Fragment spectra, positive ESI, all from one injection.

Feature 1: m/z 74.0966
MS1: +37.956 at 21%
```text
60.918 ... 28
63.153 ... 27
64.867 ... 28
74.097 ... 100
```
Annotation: Ion formula probably C4H12N+. A better scan would help confirm this. Retention 761 s. CE 35.

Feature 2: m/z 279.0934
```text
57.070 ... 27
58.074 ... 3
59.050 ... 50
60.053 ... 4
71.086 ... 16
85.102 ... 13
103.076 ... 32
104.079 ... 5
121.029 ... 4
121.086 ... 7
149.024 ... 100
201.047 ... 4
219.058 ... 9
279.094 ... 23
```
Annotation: Ion formula probably C18H16OP+. Much of the strong signal is not assigned to this ion. The spectrum may be mixed. Retention 760 s. CE 35.

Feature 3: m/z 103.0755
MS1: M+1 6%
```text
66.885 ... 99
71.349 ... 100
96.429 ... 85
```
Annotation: Composition C5H11O2+; not identified further. A better scan would help confirm this. Much of the strong signal is not assigned to this ion. Retention 757 s. CE 35.

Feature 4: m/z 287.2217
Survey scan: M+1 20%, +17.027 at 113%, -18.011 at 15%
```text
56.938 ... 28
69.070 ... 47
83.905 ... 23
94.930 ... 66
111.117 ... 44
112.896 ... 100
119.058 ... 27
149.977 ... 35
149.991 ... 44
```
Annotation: Ion formula probably C16H31O4+. A better scan would help confirm this. Much of the strong signal is not assigned to this ion. Retention 768 s. CE 35.

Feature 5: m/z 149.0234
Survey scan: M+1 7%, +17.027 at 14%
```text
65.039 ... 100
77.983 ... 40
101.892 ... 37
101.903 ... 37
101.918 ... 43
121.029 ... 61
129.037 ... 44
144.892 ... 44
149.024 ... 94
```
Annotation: Composition C8H5O3+; not identified further. Retention 766 s. CE 35.

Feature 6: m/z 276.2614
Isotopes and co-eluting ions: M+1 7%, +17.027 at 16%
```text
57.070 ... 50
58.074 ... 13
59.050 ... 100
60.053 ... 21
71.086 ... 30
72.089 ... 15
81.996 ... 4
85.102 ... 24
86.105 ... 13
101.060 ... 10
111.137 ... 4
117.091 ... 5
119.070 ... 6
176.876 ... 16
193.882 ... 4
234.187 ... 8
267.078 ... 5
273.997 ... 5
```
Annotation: Ion C16H35O3+, likely [M+H]+ of C16H34O3; structure open. The selected precursor is its M+1 isotope peak. Retention 760 s. CE 35.

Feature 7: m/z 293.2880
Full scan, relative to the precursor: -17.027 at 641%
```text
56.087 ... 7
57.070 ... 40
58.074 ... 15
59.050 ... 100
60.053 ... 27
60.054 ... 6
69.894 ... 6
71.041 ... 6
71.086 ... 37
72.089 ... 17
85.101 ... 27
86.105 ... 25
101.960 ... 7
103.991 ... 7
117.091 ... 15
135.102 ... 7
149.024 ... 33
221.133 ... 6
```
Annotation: Ion C16H38NO3+, likely [M+NH4]+ of C16H34O3; structure open. The selected precursor is its M+1 isotope peak. Retention 759 s. CE 35.

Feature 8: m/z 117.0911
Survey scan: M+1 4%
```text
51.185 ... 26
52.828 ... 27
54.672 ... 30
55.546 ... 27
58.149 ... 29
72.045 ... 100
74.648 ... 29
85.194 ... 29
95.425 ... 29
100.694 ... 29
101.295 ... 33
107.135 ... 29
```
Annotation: Composition C6H13O2+; not identified further. A better scan would help confirm this. Much of the strong signal is not assigned to this ion. Retention 762 s. CE 35.

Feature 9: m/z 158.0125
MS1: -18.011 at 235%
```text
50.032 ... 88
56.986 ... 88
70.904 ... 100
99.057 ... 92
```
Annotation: Reads as inorganic or metal-containing ion. A better scan would help confirm this. Retention 759 s. CE 35.

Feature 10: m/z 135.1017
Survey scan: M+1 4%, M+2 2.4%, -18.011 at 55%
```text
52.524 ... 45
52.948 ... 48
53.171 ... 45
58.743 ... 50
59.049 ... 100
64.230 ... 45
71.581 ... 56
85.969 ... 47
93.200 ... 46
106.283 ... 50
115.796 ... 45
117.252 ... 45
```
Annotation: Ion C6H15O3+, likely [M+H]+ of C6H14O3; structure open. Much of the strong signal is not assigned to this ion. Retention 762 s. CE 35.

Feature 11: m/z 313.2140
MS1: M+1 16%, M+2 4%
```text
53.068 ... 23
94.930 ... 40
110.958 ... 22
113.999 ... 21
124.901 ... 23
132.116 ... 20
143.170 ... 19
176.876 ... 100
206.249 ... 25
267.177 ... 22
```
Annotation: Composition C16H34KO3+; not identified further. Another ion of the same compound would help confirm this. Much of the strong signal is not assigned to this ion. Retention 759 s. CE 35.

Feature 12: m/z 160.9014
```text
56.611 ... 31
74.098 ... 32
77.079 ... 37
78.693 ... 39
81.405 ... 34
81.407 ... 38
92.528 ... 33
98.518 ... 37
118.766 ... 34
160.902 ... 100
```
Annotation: Reads as inorganic or metal-containing ion. A better scan would help confirm this. Retention 769 s. CE 35.

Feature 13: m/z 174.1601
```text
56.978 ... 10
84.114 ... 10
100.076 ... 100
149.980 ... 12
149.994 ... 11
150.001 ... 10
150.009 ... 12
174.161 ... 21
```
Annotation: Ion C8H20N3O+, likely [M+H]+ of C8H19N3O; structure open. The spectrum may be mixed. Retention 759 s. CE 35.
Peaks: 100.076 C5H10NO+ (loss of C3H10N2); 174.161 C8H20N3O+ precursor
Structure candidates for C8H19N3O [M+H]+, most likely first: N-[3-(3-aminopropylamino)propyl]acetamide, CC(=O)NCCCNCCCN: 0.17; other: 0.83

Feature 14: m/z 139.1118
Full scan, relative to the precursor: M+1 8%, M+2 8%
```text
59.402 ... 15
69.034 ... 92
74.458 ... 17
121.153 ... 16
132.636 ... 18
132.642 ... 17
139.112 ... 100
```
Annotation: Composition C9H15O+; not identified further. A better scan would help confirm this. Retention 766 s. CE 35.
Peaks: 69.034 C4H5O+ (loss of C5H10); 139.112 C9H15O+ precursor
Structure candidates for C9H14O [M+H]+, most likely first: Isophorone, CC1=CC(=O)CC(C)(C)C1: 0.10; other: 0.90

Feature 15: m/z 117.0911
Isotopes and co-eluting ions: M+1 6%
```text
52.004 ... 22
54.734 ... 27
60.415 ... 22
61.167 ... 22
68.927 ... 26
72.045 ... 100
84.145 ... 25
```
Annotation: Ion C6H13O2+, likely [M+H]+ of C6H12O2; structure open. Much of the strong signal is not assigned to this ion. Retention 757 s. CE 35.

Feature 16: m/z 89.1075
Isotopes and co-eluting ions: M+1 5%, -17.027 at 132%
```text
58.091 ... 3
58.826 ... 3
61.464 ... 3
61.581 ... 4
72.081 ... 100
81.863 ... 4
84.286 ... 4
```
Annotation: Likely Putrescine, NCCCCN (C4H12N2, [M+H]+). A better scan would help confirm this. Retention 764 s. CE 35.
Peaks: 72.081 C4H10N+ (loss of NH3)
Structure candidates for C4H12N2 [M+H]+, most likely first: Putrescine, NCCCCN: 0.85; other: 0.15

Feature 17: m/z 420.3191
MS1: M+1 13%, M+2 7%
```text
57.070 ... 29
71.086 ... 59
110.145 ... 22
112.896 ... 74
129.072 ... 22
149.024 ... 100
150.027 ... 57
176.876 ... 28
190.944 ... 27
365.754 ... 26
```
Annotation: Composition C26H43O4+; not identified further. The selected precursor is its M+1 isotope peak. Retention 757 s. CE 35.

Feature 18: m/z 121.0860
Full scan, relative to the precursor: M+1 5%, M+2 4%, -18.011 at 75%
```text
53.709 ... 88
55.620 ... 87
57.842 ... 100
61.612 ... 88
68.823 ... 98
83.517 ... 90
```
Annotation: Ion formula probably C5H13O3+. A better scan would help confirm this. Much of the strong signal is not assigned to this ion. Retention 760 s. CE 35.

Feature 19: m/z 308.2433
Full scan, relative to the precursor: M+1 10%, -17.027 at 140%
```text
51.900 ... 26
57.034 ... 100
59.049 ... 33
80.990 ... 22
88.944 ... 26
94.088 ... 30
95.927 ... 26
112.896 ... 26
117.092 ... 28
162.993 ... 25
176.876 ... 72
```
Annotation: Composition C15H34NO5+; not identified further. Another ion of the same compound would help confirm this. Much of the strong signal is not assigned to this ion. Retention 766 s. CE 35.

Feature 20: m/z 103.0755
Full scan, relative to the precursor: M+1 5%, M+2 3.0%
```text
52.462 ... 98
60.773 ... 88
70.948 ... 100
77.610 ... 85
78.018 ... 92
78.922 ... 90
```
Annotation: Ion C5H11O2+, likely [M+H]+ of C5H10O2; structure open. Much of the strong signal is not assigned to this ion. Retention 768 s. CE 35.

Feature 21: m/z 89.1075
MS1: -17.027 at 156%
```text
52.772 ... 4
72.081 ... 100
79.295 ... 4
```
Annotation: Likely Putrescine, NCCCCN (C4H12N2, [M+H]+). A better scan would help confirm this. Retention 758 s. CE 35.
Peaks: 72.081 C4H10N+ (loss of NH3)
Structure candidates for C4H12N2 [M+H]+, most likely first: Putrescine, NCCCCN: 0.85; other: 0.15

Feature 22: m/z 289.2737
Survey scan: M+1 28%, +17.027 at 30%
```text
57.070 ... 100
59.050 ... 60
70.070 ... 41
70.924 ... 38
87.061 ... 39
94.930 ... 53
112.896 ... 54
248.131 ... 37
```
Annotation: Ion formula probably C17H37O3+. A better scan would help confirm this. Much of the strong signal is not assigned to this ion. Retention 757 s. CE 35.

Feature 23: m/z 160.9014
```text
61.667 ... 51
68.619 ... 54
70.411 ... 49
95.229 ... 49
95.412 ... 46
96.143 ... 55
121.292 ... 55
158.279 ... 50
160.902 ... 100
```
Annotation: Reads as inorganic or metal-containing ion. A better scan would help confirm this. Retention 763 s. CE 35.

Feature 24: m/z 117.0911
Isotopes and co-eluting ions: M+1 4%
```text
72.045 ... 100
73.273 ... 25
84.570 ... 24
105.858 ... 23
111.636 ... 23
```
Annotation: Composition C6H13O2+; not identified further. A better scan would help confirm this. Much of the strong signal is not assigned to this ion. Retention 768 s. CE 35.

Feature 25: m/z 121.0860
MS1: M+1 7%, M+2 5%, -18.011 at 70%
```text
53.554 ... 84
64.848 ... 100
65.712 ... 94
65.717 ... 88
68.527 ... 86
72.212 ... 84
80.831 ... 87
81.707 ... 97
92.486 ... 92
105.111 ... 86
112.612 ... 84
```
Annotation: Ion formula probably C5H13O3+. A better scan would help confirm this. Much of the strong signal is not assigned to this ion. Retention 765 s. CE 35.

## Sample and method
Organism: Vibrio cholerae
Acquired on: Thermo Fusion Orbitrap
Study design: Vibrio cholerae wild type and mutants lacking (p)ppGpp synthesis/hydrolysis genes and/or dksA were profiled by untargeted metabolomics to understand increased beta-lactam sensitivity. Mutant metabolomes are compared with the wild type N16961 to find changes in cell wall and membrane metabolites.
Strain: N16961 background
Material: bacterial cells
Method: hilic pos
Sample: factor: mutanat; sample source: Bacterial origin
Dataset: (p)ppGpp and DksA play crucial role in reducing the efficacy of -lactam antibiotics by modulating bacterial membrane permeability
